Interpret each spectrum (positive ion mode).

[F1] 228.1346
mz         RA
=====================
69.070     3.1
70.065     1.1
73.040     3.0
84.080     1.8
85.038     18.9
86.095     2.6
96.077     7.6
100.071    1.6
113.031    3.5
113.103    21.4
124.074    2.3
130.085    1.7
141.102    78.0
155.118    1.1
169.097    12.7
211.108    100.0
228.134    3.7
Best ion formula, uncertain: C10H18N3O3+. This ion alone may not settle the call. Observed at 423 s.

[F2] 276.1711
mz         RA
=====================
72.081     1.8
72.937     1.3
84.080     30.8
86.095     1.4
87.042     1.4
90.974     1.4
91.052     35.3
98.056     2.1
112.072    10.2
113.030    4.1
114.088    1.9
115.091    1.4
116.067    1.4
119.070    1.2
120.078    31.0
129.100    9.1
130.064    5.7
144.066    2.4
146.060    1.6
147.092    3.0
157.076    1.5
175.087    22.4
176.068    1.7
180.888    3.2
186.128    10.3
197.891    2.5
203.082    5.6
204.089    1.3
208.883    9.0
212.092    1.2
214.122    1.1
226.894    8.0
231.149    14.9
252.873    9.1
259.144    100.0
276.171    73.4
Ion formula C15H22N3O2+; adduct and structure open. A better scan would help confirm this. Observed at 426 s.

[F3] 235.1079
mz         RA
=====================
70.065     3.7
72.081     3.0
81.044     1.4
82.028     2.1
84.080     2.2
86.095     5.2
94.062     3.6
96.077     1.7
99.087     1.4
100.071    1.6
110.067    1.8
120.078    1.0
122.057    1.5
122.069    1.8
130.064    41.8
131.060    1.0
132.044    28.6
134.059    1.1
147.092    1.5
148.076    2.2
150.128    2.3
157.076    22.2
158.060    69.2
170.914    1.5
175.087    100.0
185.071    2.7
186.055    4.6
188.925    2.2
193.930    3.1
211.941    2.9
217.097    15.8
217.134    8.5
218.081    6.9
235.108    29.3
Best ion formula, uncertain: C12H15N2O3+. This ion alone may not settle the call. Observed at 430 s.
Peak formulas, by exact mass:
  130.064 = C9H8N+
  132.044 = C8H6NO+
  157.076 = C10H9N2+ loss of C2H6O3
  158.060 = C10H8NO+ loss of C2H7NO2
  186.055 = C11H8NO2+ loss of CH7NO
  235.108 = precursor

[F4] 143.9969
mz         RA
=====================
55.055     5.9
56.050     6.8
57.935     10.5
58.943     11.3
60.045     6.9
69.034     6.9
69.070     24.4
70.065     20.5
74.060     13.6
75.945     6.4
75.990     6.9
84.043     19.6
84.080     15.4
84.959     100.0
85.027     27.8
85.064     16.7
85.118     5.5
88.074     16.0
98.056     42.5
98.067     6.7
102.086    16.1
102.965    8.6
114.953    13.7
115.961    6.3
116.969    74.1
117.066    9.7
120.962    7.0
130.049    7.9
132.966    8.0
Reads as inorganic or metal-containing ion. A better scan would help confirm this. Observed at 430 s.

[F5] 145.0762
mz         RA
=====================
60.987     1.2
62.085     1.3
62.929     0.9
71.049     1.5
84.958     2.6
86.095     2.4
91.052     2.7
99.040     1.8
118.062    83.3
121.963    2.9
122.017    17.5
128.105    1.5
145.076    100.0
Best ion formula, uncertain: C9H9N2+. The call may need more than this one scan. Much of the strong signal is not assigned to this ion. Observed at 431 s.

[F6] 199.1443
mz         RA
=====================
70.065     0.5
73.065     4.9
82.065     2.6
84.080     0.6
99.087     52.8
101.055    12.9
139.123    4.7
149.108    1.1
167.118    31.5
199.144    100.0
Ion formula C10H19N2O2+; adduct and structure open. A better scan would help confirm this. Observed at 433 s.

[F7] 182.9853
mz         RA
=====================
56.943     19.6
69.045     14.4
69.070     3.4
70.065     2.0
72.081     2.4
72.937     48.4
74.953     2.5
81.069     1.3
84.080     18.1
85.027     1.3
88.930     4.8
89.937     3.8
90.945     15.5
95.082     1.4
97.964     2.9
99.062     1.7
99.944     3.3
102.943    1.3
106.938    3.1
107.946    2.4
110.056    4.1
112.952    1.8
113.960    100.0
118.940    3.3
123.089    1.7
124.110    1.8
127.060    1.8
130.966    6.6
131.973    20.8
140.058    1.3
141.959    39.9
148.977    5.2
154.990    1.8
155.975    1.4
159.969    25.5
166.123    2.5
Reads as inorganic or metal-containing ion. Observed at 434 s.

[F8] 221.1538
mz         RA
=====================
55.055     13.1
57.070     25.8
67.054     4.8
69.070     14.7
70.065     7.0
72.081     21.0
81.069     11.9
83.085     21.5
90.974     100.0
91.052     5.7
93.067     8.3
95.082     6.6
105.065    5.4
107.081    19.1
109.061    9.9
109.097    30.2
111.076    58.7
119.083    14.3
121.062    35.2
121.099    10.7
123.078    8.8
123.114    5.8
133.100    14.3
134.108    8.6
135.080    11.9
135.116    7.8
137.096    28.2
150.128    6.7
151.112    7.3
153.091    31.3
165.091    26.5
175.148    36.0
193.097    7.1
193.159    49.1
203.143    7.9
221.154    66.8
Best ion formula, uncertain: C14H21O2+. The call may need more than this one scan. Observed at 434 s.

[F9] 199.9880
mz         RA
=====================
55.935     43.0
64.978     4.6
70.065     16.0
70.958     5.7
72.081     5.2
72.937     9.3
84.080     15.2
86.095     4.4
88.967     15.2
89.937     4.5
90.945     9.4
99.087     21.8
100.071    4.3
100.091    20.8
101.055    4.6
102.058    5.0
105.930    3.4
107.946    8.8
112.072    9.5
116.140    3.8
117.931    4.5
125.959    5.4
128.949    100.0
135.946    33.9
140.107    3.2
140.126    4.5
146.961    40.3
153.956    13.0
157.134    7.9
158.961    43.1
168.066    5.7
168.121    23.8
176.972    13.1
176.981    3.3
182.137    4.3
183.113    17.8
Reads as inorganic or metal-containing ion. Observed at 435 s.

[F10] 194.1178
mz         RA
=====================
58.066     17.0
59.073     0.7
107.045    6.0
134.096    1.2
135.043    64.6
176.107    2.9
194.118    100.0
[M]+ of C11H16NO2; best candidate, uncertain: (4-carboxyphenyl)methyl-trimethylazanium, C[N+](C)(C)Cc1ccc(C(=O)O)cc1. Observed at 438 s.
Candidates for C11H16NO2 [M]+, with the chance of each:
  (4-carboxyphenyl)methyl-trimethylazanium, C[N+](C)(C)Cc1ccc(C(=O)O)cc1: 0.58
  (3-carboxyphenyl)methyl-trimethylazanium, C[N+](C)(C)Cc1cccc(C(=O)O)c1: 0.06
  none of these: 0.36
Peak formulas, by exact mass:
  58.066 = C3H8N+
  135.043 = C8H7O2+ loss of C3H9N
  176.107 = C11H14NO+ loss of H2O
  194.118 = precursor

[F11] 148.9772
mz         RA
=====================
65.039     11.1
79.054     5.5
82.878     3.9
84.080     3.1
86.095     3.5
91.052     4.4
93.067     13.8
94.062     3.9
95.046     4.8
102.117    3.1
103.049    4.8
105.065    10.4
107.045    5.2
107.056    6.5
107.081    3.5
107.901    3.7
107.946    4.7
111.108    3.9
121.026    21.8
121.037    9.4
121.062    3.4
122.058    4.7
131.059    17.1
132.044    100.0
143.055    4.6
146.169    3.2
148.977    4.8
Likely iron adduct ion: FeC2H7NO3+. A better scan would help confirm this. Observed at 440 s.

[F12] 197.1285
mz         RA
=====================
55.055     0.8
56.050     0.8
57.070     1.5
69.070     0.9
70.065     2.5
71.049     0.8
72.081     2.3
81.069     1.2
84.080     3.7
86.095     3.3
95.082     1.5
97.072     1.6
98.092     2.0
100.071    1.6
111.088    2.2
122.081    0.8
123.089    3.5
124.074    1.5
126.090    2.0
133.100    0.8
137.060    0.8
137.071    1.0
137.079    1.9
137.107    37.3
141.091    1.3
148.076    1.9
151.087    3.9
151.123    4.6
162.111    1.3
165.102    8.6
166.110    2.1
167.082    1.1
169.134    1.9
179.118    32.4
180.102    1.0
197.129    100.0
C10H17N2O2+; most likely C10H16N2O2 as [M+H]+. No structure assigned. Observed at 441 s.
Peak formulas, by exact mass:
  70.065 = C4H8N+
  72.081 = C4H10N+
  84.080 = C5H10N+
  86.095 = C5H12N+
  137.107 = C8H13N2+ loss of C2H4O2
  148.076 = C9H10NO+ loss of CH7NO
  151.087 = C8H11N2O+ loss of C2H6O
  151.123 = C9H15N2+ loss of CH2O2
  165.102 = C9H13N2O+ loss of CH4O
  169.134 = C9H17N2O+ loss of CO
  179.118 = C10H15N2O+ loss of H2O
  197.129 = precursor

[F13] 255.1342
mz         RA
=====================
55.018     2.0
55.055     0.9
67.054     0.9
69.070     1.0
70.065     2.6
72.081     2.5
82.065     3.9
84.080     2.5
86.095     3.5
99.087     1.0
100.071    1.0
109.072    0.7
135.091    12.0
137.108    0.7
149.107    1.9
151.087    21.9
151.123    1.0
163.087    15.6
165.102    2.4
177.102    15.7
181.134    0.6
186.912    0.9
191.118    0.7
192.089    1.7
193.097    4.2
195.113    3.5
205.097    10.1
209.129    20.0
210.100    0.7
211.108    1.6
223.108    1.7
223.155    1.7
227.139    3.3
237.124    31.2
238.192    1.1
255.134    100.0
Best ion formula, uncertain: C12H19N2O4+. A better scan would help confirm this. Observed at 442 s.

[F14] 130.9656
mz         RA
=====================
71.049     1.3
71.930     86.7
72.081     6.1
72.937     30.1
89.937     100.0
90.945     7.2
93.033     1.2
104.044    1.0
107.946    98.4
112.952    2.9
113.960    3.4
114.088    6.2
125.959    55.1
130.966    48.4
Reads as inorganic or metal-containing ion. Observed at 443 s.

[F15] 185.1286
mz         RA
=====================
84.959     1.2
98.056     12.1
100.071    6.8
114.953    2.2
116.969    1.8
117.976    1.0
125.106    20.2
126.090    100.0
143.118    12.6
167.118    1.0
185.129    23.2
Best ion formula, uncertain: C9H17N2O2+. A better scan would help confirm this. Much of the strong signal is not assigned to this ion. Observed at 444 s.

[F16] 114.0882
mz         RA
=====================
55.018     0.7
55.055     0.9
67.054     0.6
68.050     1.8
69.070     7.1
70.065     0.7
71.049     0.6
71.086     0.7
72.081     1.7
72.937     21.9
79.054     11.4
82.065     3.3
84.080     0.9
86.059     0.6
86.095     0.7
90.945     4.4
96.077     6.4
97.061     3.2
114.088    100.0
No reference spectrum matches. No confident formula. Precursor loses NH3 to 97.061, H2O to 96.077. Observed at 446 s.

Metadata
Organism or sample type: Caenorhabditis elegans
Instrument: Q Exactive HF
Genotype: cest-33 mutant
Method: positive ion mode
Material: worm body (endo-metabolome)
Study: Modular metabolite assembly in C. elegans depends on carboxylesterases and formation of lysosome-related organelles
Keywords: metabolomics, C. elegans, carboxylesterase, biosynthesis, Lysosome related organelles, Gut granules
